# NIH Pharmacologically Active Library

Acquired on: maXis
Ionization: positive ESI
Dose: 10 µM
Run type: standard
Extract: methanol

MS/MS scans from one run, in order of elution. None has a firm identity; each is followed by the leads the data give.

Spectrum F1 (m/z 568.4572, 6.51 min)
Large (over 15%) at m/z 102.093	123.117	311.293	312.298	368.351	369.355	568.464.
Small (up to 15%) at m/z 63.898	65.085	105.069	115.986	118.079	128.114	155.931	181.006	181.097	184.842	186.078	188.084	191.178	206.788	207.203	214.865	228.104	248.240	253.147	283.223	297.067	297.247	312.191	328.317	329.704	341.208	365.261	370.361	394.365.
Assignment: Likely formula C33H61NO6 ([M+H]+, ion C33H62NO6+). Estimated probability 0.81.
Possible structures for C33H61NO6 [M+H]+ (probability): CCCCCCCCCCCCCCCCCC(=O)OCCN1C(C)(C)CC(OC(=O)CCC(=O)O)CC1(C)C (in silico) 0.21 | something else 0.79
Annotated peaks: 102.093 C5H12NO+ | 105.069 C8H9+ | 123.117 C9H15+ | 186.078 C8H12NO4+ | 191.178 C14H23+ | 283.223 C17H31O3+ | 311.293 C20H39O2+ | 328.317 C20H42NO2+ | 368.351 C23H46NO2+ | 394.365 C25H48NO2+

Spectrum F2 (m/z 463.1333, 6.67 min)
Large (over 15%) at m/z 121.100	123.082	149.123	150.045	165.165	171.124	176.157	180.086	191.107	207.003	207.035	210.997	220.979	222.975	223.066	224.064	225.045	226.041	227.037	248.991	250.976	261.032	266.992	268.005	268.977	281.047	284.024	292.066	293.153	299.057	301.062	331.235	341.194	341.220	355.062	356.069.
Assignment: Ion formula probably C23H22F3N2O3S+. A better scan would help confirm this. Estimated probability 0.90.
Annotated peaks: 180.086 C7H15FNOS+ | 356.069 C20H13F3NS+

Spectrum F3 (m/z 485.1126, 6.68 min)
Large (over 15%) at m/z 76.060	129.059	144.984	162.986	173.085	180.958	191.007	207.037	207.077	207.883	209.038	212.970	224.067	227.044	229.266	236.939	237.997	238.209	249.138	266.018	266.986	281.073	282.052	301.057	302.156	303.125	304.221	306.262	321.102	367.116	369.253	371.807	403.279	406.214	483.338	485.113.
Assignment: Ion formula probably C23H21F3N2NaO3S+. Another ion of the same compound would help confirm this. Estimated probability 0.89.
Annotated peaks: 173.085 C6H12F2N2Na+ | 180.958 C5F3O2S+ | 485.113 C23H21F3N2NaO3S+ (precursor)

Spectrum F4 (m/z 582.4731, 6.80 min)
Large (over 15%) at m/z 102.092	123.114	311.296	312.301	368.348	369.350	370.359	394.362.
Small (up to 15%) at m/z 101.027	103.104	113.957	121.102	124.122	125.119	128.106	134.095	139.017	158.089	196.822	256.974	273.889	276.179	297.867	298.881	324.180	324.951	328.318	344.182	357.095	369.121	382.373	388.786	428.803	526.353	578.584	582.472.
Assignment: Ion formula probably C34H64NO6+. A better scan would help confirm this. Estimated probability 0.89.
Annotated peaks: 102.092 C5H12NO+ | 121.102 C9H13+ | 128.106 C7H14NO+ | 134.095 C9H12N+ | 276.179 C13H26NO5+ | 311.296 C20H39O2+ | 328.318 C20H42NO2+ | 368.348 C23H46NO2+ | 394.362 C25H48NO2+ | 582.472 C34H64NO6+ (precursor)

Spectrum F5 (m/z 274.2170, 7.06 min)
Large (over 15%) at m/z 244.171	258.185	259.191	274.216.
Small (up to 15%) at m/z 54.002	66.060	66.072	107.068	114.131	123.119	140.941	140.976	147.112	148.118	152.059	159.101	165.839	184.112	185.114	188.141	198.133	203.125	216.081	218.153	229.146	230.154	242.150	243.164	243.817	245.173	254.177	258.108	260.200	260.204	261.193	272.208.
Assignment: Likely formula C18H27NO ([M+H]+, ion C18H28NO+). Estimated probability 0.83.
Possible structures for C18H27NO [M+H]+ (probability): 5,7-ditert-butyl-2-propan-2-yl-1,3-benzoxazole, CC(C)c1nc2cc(C(C)(C)C)cc(C(C)(C)C)c2o1 0.28 | CC(C)(C)c1cc(C2=NCCC2)cc(C(C)(C)C)c1O (in silico) 0.13 | 4,7-ditert-butyl-5-propan-2-ylfuro[2,3-c]pyridine, CC(C)c1nc(C(C)(C)C)c2occc2c1C(C)(C)C 0.03 | something else 0.56
Annotated peaks: 188.141 C13H18N+ | 218.153 C14H20NO+ | 230.154 C15H20NO+ | 244.171 C16H22NO+ | 258.185 C17H24NO+ | 260.200 C17H26NO+ | 274.216 C18H28NO+ (precursor)

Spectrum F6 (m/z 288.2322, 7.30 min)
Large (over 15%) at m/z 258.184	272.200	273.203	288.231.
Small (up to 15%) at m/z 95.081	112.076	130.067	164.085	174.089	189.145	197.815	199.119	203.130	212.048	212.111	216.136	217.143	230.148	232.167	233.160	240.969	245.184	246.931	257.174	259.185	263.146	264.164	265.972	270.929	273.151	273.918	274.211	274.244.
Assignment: Ion formula probably C19H30NO+. A better scan would help confirm this. Estimated probability 0.63.
Annotated peaks: 112.076 C6H10NO+ | 174.089 C11H12NO+ | 216.136 C14H18NO+ | 232.167 C15H22NO+ | 258.184 C17H24NO+ | 272.200 C18H26NO+ | 288.231 C19H30NO+ (precursor)

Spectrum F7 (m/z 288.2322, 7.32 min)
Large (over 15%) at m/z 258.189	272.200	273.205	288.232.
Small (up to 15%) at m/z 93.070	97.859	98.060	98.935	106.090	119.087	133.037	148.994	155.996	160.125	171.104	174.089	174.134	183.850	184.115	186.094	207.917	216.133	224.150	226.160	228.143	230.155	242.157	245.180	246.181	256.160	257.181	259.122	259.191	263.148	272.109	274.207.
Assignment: Ion formula probably C19H30NO+. Estimated probability 0.57.
Annotated peaks: 93.070 C7H9+ | 98.060 C5H8NO+ | 119.087 C9H11+ | 174.089 C11H12NO+ | 226.160 C16H20N+ | 230.155 C15H20NO+ | 272.200 C18H26NO+ | 288.232 C19H30NO+ (precursor)

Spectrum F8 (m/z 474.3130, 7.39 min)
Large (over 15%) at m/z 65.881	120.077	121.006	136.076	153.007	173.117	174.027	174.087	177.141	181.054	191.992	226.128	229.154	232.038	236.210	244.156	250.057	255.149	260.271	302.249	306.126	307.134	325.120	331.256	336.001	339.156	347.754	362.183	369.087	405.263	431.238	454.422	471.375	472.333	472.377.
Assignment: Ion formula probably C28H45NO3P+. A better scan would help confirm this. Much of the strong signal is not assigned to this ion.

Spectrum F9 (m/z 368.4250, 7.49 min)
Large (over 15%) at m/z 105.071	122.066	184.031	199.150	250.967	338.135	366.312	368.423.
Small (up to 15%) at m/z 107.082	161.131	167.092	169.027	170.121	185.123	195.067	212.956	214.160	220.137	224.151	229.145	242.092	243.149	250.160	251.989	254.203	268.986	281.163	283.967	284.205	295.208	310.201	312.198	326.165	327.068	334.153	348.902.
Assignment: Ion formula probably C25H54N+. Much of the strong signal is not assigned to this ion.

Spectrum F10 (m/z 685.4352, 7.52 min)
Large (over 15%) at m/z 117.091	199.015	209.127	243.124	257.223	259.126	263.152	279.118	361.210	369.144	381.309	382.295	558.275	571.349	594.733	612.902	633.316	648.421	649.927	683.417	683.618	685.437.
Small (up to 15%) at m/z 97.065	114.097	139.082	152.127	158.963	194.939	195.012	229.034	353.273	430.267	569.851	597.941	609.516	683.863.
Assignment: Ion formula probably C42H63NaO4P+. Another ion of the same compound would help confirm this.

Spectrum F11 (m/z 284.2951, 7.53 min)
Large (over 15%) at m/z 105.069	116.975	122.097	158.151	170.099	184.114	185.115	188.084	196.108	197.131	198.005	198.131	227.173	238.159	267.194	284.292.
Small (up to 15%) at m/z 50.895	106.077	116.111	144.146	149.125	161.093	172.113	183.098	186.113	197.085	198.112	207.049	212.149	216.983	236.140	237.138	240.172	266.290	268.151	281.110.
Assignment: Ion formula probably C18H38NO+. Much of the strong signal is not assigned to this ion.

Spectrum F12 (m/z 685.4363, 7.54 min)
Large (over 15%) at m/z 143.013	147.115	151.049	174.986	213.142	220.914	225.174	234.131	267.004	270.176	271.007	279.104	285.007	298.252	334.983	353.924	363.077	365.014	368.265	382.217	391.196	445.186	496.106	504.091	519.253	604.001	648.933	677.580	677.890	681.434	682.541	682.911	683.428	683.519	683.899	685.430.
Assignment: Ion formula probably C42H63NaO4P+. Another ion of the same compound would help confirm this.

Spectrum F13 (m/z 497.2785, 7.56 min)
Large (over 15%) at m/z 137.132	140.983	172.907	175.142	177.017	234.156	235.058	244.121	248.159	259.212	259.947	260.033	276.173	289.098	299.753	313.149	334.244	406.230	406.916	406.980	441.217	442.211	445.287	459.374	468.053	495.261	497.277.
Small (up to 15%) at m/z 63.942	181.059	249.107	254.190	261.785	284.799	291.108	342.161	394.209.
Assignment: Ion formula C28H43NaO4P+; adduct and structure open. Another ion of the same compound would help confirm this.

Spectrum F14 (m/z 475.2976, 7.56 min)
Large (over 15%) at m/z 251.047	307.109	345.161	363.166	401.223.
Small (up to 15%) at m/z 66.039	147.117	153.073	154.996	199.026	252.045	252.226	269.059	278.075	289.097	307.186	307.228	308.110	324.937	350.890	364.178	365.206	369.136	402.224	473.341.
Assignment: Ion formula probably C28H44O4P+. Likely class: Organic phosphoric acids and derivatives. Estimated probability 0.57.
Possible structures for C28H43O4P [M+H]+ (probability): CC(C)(C)CC(C)(C)c1ccc(OP(=O)(O)Oc2ccc(C(C)(C)CC(C)(C)C)cc2)cc1 0.29 | bis(4-tert-butylphenyl) 2-ethylhexyl phosphate, CCCCC(CC)COP(=O)(Oc1ccc(C(C)(C)C)cc1)Oc1ccc(C(C)(C)C)cc1 0.12 | 2-hexyldecyl diphenyl phosphate, CCCCCCCCC(CCCCCC)COP(=O)(Oc1ccccc1)Oc1ccccc1 0.03 | something else 0.56
Annotated peaks: 147.117 C11H15+ | 289.097 C16H18O3P+ | 307.109 C16H20O4P+ | 345.161 C20H26O3P+ | 401.223 C24H34O3P+

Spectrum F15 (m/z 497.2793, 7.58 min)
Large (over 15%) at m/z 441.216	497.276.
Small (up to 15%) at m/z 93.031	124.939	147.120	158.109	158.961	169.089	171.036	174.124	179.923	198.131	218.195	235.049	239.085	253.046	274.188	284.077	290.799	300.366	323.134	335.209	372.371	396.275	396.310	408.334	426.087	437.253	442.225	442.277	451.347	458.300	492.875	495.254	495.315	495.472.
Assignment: Ion formula C28H43NaO4P+; adduct and structure open. Another ion of the same compound would help confirm this.

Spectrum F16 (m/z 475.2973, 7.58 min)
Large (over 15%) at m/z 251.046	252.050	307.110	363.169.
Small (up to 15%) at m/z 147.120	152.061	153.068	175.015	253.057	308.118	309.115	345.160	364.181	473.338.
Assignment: [M+H]+ of C28H43O4P; best candidate, uncertain: bis(2,4-ditert-butylphenyl) hydrogen phosphate, CC(C)(C)c1ccc(OP(=O)(O)Oc2ccc(C(C)(C)C)cc2C(C)(C)C)c(C(C)(C)C)c1. Likely class: Organic phosphoric acids and derivatives. Estimated probability 0.67.
Possible structures for C28H43O4P [M+H]+ (probability): bis(2,4-ditert-butylphenyl) hydrogen phosphate, CC(C)(C)c1ccc(OP(=O)(O)Oc2ccc(C(C)(C)C)cc2C(C)(C)C)c(C(C)(C)C)c1 0.67 | something else 0.33
Annotated peaks: 175.015 C6H8O4P+ | 307.110 C16H20O4P+ | 345.160 C20H26O3P+ | 363.169 C20H28O4P+
